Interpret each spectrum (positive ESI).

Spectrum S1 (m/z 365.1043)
[102.054,117] | [110.071,878] | [116.071,111] | [116.101,135] | [118.082,114] | [120.078,175] | [138.055,116] | [150.052,161] | [166.080,117] | [175.094,140] | [176.080,115] | [178.131,212] | [190.133,127] | [203.051,999] [C6H12NaO6+] | [214.015,157] | [223.152,229] | [234.122,266] | [235.118,235] [C10H19O6+] | [236.116,127] | [237.000,116] | [251.149,158] | [365.102,442] [C12H22NaO11+ (precursor)]
-> Best ion formula, uncertain: C12H22NaO11+. This ion alone may not settle the call. RT = 0.4 min

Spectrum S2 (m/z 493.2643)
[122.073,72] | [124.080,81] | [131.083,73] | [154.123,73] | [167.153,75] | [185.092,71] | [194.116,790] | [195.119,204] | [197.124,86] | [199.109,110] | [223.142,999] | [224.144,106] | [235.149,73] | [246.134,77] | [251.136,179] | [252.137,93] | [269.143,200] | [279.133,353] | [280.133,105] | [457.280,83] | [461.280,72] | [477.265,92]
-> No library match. No confident formula. Small ions: 154.123 C9H16NO+. RT = 4.8 min

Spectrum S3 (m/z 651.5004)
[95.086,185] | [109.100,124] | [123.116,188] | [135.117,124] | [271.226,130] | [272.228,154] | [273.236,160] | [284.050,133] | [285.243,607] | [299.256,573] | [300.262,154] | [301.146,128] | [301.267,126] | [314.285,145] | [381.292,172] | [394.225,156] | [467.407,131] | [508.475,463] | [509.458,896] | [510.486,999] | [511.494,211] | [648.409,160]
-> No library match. No confident formula. Small ions: 135.117 C10H15+, 95.086 C7H11+. RT = 9.0 min

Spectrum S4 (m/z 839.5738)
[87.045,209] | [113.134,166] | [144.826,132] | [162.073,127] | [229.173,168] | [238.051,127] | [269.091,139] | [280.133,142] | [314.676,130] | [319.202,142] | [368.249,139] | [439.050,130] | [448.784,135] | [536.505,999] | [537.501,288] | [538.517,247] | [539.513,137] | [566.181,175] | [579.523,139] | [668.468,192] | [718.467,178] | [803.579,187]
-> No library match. No confident formula. Small ions: 87.045 C4H7O2+. RT = 9.5 min

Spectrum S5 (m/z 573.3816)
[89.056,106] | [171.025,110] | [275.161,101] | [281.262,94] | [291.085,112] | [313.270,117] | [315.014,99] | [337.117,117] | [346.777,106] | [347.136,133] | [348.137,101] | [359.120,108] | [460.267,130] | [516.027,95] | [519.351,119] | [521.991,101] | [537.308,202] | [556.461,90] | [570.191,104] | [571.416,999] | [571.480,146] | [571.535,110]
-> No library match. No confident formula. Mass differences fit 3 H2O to 519.351. RT = 9.6 min

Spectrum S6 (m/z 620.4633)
[95.083,98] | [97.100,111] [C7H13+] | [109.105,118] | [109.119,120] | [121.063,102] | [197.185,115] | [205.197,103] | [241.768,103] | [271.226,391] [C16H31O3+] | [271.277,106] | [272.232,111] | [276.270,111] | [350.249,134] | [393.293,102] | [447.282,106] [C23H44O6P+] | [447.366,103] | [479.453,103] | [481.422,999] [C30H57O4+] | [482.430,120] | [552.333,103] | [617.579,106] | [620.455,185]
-> Best ion formula, uncertain: C33H67NO7P+. RT = 9.8 min

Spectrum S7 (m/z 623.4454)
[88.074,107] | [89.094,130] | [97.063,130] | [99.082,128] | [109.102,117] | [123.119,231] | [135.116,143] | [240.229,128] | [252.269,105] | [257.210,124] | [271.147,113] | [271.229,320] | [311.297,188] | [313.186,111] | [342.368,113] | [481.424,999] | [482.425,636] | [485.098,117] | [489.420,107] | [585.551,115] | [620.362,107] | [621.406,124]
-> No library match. No confident formula. Mass differences fit C2H8NO4P to 482.425. Small ions: 135.116 C10H15+, 109.102 C8H13+. RT = 9.8 min

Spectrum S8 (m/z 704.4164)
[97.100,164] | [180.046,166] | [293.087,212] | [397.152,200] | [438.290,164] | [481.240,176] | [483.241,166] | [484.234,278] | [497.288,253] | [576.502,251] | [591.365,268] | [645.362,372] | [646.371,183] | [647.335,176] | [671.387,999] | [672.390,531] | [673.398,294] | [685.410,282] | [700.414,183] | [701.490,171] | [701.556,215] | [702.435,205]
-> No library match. No confident formula. Mass differences fit CH4O to 672.390. Small ions: 97.100 C7H13+. RT = 11.3 min

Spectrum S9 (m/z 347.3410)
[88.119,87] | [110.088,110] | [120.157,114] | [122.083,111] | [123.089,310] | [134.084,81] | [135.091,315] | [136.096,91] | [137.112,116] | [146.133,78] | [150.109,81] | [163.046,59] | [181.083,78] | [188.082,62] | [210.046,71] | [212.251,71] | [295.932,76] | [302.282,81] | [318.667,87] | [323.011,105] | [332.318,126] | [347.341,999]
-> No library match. No confident formula. Mass differences fit C2H7N to 302.282. Small ions: 135.091 C8H11N2+. RT = 11.8 min

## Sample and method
Study organism: Homo sapiens
Mass spectrometer: maXis
Preparation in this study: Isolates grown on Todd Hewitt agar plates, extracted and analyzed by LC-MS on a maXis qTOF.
Medium: Todd Hewitt agar
Material: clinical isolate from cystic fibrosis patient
Data set: CF Strains Todd Hewitt Agar
Accession: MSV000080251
